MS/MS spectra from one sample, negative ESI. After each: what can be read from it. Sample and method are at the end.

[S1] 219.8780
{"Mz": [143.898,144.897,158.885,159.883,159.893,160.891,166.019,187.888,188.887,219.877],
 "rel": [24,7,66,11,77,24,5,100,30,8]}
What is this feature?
Reads as inorganic or metal-containing ion. RT 19.0 min. CE 21.5.

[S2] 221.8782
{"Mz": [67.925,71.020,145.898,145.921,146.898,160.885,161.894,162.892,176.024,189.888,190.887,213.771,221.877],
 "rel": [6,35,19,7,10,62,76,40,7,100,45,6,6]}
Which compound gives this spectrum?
Reads as inorganic or metal-containing ion. RT 19.0 min. CE 21.5.

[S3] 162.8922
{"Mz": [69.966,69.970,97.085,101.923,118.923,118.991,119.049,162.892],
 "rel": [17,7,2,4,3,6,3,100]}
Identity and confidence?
Reads as inorganic or metal-containing ion. RT 19.0 min. CE 21.5.

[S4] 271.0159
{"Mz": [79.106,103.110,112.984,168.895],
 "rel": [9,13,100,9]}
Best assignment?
Reads as inorganic or metal-containing ion. RT 19.0 min. CE 21.5.

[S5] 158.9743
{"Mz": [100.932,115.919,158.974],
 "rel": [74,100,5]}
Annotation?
Reads as inorganic or metal-containing ion. RT 19.0 min. CE 21.5.

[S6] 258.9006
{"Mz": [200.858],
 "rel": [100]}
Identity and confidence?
Reads as inorganic or metal-containing ion. This scan alone may not settle the call. RT 19.0 min. CE 21.5.

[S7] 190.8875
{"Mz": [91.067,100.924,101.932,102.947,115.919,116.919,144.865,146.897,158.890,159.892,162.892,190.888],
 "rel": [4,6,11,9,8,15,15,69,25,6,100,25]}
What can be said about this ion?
Reads as inorganic or metal-containing ion. The spectrum may be mixed. RT 19.0 min. CE 21.5.

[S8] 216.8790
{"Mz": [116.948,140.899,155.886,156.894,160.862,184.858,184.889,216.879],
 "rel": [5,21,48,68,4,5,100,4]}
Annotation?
Reads as inorganic or metal-containing ion. RT 19.0 min. CE 21.5.

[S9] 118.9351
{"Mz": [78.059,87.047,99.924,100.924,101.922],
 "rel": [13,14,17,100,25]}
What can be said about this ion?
Reads as inorganic or metal-containing ion. This scan alone may not settle the call. The spectrum may be mixed. RT 19.0 min. CE 21.5.

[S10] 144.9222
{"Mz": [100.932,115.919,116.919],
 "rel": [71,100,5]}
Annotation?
Reads as inorganic or metal-containing ion. RT 19.0 min. CE 21.5.

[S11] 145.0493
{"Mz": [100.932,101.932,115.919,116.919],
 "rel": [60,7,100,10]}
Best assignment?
Reads as inorganic or metal-containing ion. The spectrum may be mixed. RT 19.0 min. CE 21.5.

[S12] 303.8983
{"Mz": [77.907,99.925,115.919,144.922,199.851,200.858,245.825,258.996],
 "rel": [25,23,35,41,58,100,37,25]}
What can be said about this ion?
Reads as inorganic or metal-containing ion. RT 19.0 min. CE 21.5.

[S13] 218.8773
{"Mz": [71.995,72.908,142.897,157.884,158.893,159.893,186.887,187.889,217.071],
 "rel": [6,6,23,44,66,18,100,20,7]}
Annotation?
Reads as inorganic or metal-containing ion. RT 19.0 min. CE 21.5.

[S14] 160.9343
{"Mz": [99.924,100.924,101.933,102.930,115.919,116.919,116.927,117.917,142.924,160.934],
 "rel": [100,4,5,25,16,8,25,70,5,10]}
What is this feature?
Reads as inorganic or metal-containing ion. The spectrum may be mixed. RT 19.0 min. CE 21.5.

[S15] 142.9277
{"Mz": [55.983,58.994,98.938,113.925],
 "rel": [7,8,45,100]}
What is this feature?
Reads as inorganic or metal-containing ion. RT 19.1 min. CE 21.5.

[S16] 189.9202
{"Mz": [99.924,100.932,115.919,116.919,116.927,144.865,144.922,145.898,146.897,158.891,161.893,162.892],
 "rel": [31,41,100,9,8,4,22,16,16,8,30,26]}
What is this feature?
Reads as inorganic or metal-containing ion. RT 19.1 min. CE 21.5.

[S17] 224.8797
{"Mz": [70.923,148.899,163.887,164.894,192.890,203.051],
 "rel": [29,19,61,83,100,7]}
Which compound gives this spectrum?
Reads as inorganic or metal-containing ion. RT 19.1 min. CE 21.5.

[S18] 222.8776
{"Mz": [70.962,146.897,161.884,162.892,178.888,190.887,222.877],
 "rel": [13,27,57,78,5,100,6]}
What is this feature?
Reads as inorganic or metal-containing ion. RT 19.1 min. CE 21.5.

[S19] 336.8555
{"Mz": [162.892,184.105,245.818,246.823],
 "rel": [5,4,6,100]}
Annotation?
Reads as inorganic or metal-containing ion. RT 19.1 min. CE 21.5.

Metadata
Organism: Solanum lycopersicum
Acquired on: Thermo Q Exactive Plus Orbitrap
Run details: material: roots; strain: Moneymaker; method: C30 reversed phase, negative mode; treatment: control (no waterlogging); extract: isopropanol/chloroform/methanol lipid extraction; chromatography: Reversed phase; Thermo Accucore C30 (150 x 2.1mm,2.6um)
Data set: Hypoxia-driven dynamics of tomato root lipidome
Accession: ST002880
